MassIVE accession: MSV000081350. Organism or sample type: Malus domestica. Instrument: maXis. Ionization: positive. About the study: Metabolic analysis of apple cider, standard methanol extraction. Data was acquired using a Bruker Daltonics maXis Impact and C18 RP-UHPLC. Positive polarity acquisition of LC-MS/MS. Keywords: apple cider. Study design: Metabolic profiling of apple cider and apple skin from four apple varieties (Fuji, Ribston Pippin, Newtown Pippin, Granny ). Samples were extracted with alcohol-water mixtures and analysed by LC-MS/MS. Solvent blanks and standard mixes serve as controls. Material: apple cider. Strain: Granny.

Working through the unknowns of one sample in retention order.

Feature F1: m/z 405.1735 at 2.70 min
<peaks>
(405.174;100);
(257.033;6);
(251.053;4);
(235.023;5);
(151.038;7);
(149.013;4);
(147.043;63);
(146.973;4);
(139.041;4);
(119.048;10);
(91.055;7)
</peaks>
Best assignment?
Tentative formulas, best first: C20H26FN4O2S+ (85% of fragment height). If right, neutral C20H25FN4O2S, [M+H]+. Assuming C20H26FN4O2S+: fragment formulas: 251.053 C13H12FO2S+, 235.023 C12H8FO2S+, 147.043 C9H7O2+, 139.041 C5H4FN4+. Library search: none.

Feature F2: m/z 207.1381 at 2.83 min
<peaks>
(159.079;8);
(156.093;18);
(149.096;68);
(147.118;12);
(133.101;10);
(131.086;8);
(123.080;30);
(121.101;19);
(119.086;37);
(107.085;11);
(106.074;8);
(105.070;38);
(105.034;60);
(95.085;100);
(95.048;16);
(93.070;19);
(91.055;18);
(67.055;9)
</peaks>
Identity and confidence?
Likely formula C13H18O2 ([M+H]+, ion C13H19O2+). Estimated probability 0.80.
Ranked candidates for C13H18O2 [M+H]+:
4-Oxo-b-ionone, CC(=O)C=CC1=C(C)C(=O)CCC1(C)C, p=6%
3,5,5-trimethyl-4-[(E)-3-oxobut-1-enyl]cyclohex-3-en-1-one, CC(=O)C=CC1=C(C)CC(=O)CC1(C)C, p=4%
not listed, p=90%
Fragment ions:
m/z 156.093 C12H12+•
m/z 149.096 C10H13O+
m/z 147.118 C11H15+
m/z 133.101 C10H13+
m/z 131.086 C10H11+
m/z 123.080 C8H11O+
m/z 121.101 C9H13+
m/z 119.086 C9H11+
m/z 107.085 C8H11+
m/z 105.070 C8H9+
m/z 105.034 C7H5O+
m/z 95.085 C7H11+
m/z 93.070 C7H9+

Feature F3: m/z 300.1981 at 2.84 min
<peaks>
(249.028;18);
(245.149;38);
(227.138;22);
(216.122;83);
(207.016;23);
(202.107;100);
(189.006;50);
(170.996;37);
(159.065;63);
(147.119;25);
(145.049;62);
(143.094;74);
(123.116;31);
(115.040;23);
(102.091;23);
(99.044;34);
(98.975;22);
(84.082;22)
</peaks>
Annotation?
Fragments with one fitting formula: 123.116 C9H15+, 102.091 C5H12NO+, 99.044 C5H7O2+. No formula scored well. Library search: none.

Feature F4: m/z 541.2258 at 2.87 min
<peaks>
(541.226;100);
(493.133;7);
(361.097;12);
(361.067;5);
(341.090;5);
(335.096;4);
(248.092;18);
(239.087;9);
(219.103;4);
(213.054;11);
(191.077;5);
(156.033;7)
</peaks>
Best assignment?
Ion formula probably C24H38NaO12+. This scan alone may not settle the call.

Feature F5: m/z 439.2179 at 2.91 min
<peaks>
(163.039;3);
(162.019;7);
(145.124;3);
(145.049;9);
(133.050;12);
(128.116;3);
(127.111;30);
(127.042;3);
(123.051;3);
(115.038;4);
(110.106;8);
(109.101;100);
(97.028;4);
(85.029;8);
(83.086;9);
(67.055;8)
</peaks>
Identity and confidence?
Likely formula C19H34O11 ([M+H]+, ion C19H35O11+). Likely class: Fatty Acyls. Estimated probability 0.73.
Fragment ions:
m/z 145.049 C6H9O4+
m/z 133.050 C5H9O4+
m/z 127.111 C8H15O+
m/z 115.038 C5H7O3+
m/z 109.101 C8H13+
m/z 97.028 C5H5O2+
m/z 85.029 C4H5O2+
m/z 83.086 C6H11+
m/z 67.055 C5H7+

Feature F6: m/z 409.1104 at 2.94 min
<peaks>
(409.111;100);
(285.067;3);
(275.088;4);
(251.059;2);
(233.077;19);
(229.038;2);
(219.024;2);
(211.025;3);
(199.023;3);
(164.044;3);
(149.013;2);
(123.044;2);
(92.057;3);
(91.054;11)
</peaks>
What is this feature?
Ion formula probably C17H22NaO10+. Estimated probability 0.76.
Ranked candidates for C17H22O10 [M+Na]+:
O=C(CCC(O)Cc1cccc(O)c1)OC1OC(C(=O)O)C(O)C(O)C1O, p=18%
not listed, p=82%
Fragment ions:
m/z 409.111 C17H22NaO10+ (precursor)
m/z 275.088 C13H16NaO5+
m/z 233.077 C11H14NaO4+
m/z 199.023 C8H7O6+
m/z 123.044 C7H7O2+
m/z 91.054 C7H7+

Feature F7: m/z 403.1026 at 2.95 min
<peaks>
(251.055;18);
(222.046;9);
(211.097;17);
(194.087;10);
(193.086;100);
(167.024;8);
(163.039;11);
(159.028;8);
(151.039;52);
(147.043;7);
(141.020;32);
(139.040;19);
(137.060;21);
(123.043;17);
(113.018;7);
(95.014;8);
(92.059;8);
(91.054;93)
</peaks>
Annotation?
[M+H]+ of C20H18O9; a weak lead is O=C1COC(Cc2c(O)cc(O)c3c2OC(c2ccc(O)c(O)c2)C(O)C3)=C1O or something close to it. Estimated probability 0.51.
Ranked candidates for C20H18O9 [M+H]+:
O=C1COC(Cc2c(O)cc(O)c3c2OC(c2ccc(O)c(O)c2)C(O)C3)=C1O, p=43%
O=C1COC(Cc2c(O)cc3c(c2O)CC(O)C(c2ccc(O)c(O)c2)O3)=C1O, p=18%
not listed, p=39%
Fragment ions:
m/z 251.055 C12H11O6+
m/z 193.086 C11H13O3+
m/z 163.039 C9H7O3+
m/z 159.028 C6H7O5+
m/z 151.039 C8H7O3+
m/z 137.060 C8H9O2+
m/z 91.054 C7H7+

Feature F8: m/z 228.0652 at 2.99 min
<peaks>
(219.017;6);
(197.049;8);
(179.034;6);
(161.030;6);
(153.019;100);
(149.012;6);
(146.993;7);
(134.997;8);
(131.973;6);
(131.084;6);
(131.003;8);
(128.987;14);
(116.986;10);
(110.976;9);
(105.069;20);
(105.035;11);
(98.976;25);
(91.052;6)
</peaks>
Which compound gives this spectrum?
Ion formula probably C13H10NO3+. Another ion of the same compound would help confirm this. Some main peaks are unassigned, so the spectrum may be mixed.

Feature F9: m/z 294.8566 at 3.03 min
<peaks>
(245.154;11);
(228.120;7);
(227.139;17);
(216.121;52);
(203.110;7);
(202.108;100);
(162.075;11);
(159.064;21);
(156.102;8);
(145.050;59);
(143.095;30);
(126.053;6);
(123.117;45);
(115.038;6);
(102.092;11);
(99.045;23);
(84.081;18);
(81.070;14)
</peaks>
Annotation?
Fragments with one fitting formula: 84.081 C5H10N+, 81.070 C6H9+. Commonly read as 84.081 (lysine or pipecolate immonium), though other structures fit. No formula scored well. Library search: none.

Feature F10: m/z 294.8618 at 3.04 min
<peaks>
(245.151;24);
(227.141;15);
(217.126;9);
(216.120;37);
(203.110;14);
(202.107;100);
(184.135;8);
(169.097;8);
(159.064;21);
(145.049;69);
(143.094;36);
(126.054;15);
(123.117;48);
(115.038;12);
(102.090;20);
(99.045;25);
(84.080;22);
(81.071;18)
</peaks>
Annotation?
Fragments with one fitting formula: 84.080 C5H10N+, 81.071 C6H9+. Commonly read as 84.080 (lysine or pipecolate immonium), though other structures fit. No formula scored well. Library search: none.

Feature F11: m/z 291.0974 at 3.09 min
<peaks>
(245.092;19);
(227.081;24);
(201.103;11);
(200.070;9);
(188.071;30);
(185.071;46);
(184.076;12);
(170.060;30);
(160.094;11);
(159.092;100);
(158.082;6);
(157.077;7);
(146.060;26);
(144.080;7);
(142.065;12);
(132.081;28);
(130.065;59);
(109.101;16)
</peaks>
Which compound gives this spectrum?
[M+H]+ of C14H14N2O5; best candidate, uncertain: Malonyltryptophan, O=C(O)CC(=O)NC(Cc1c[nH]c2ccccc12)C(=O)O. Estimated probability 0.66.
Ranked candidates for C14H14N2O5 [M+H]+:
Malonyltryptophan, O=C(O)CC(=O)NC(Cc1c[nH]c2ccccc12)C(=O)O, p=66%
not listed, p=34%
Fragment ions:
m/z 245.092 C13H13N2O3+
m/z 227.081 C13H11N2O2+
m/z 201.103 C12H13N2O+
m/z 200.070 C12H10NO2+
m/z 188.071 C11H10NO2+
m/z 185.071 C11H9N2O+
m/z 184.076 C12H10NO+
m/z 170.060 C11H8NO+
m/z 159.092 C10H11N2+
m/z 146.060 C9H8NO+
m/z 144.080 C10H10N+
m/z 142.065 C10H8N+
m/z 132.081 C9H10N+
m/z 130.065 C9H8N+

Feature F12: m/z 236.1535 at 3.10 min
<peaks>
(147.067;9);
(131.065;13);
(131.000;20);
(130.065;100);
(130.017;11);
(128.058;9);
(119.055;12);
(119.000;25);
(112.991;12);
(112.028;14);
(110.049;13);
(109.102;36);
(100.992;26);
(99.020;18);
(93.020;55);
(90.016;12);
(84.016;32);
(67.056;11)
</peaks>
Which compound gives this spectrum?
No formula scored well. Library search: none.

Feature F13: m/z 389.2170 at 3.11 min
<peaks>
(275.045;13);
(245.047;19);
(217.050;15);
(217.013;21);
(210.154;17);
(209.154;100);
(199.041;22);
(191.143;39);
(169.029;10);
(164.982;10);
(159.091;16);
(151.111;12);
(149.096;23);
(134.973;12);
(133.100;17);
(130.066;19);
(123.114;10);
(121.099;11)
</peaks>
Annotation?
Likely formula C19H32O8 ([M+H]+, ion C19H33O8+). Estimated probability 0.81.
Ranked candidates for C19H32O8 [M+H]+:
Icariside B8, CC(=O)CCC1=C(C)C(O)C(OC2OC(CO)C(O)C(O)C2O)CC1(C)C, p=5%
CC(=O)CCC1=C(C)C(OC2OC(CO)C(O)C(O)C2O)C(O)CC1(C)C, p=5%
not listed, p=90%
Fragment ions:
m/z 209.154 C13H21O2+
m/z 191.143 C13H19O+
m/z 151.111 C10H15O+
m/z 149.096 C10H13O+
m/z 133.100 C10H13+

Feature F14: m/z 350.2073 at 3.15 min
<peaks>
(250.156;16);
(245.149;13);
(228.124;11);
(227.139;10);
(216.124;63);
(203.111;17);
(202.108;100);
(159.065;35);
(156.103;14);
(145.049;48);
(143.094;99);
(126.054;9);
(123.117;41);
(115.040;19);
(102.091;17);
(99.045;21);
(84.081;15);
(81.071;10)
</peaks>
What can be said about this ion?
Likely formula C18H27N3O4 ([M+H]+, ion C18H28N3O4+). This scan alone may not settle the call. Estimated probability 0.78.
Fragment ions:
m/z 250.156 C13H20N3O2+
m/z 245.149 C11H21N2O4+
m/z 228.124 C11H18NO4+
m/z 227.139 C11H19N2O3+
m/z 216.124 C10H18NO4+
m/z 159.065 C7H11O4+
m/z 145.049 C6H9O4+
m/z 126.054 C6H8NO2+
m/z 123.117 C9H15+
m/z 115.040 C5H7O3+
m/z 102.091 C5H12NO+
m/z 99.045 C5H7O2+
m/z 84.081 C5H10N+

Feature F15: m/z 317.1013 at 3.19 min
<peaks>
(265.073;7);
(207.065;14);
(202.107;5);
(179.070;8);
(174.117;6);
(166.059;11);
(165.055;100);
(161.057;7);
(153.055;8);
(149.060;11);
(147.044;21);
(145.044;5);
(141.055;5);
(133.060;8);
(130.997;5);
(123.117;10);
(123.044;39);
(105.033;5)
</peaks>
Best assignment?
Likely formula C17H16O6 ([M+H]+, ion C17H17O6+). Estimated probability 0.83.
Fragment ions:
m/z 207.065 C11H11O4+
m/z 179.070 C10H11O3+
m/z 165.055 C9H9O3+
m/z 153.055 C8H9O3+
m/z 149.060 C9H9O2+
m/z 147.044 C9H7O2+
m/z 141.055 C7H9O3+
m/z 130.997 C4H3O5+
m/z 123.044 C7H7O2+
m/z 105.033 C7H5O+
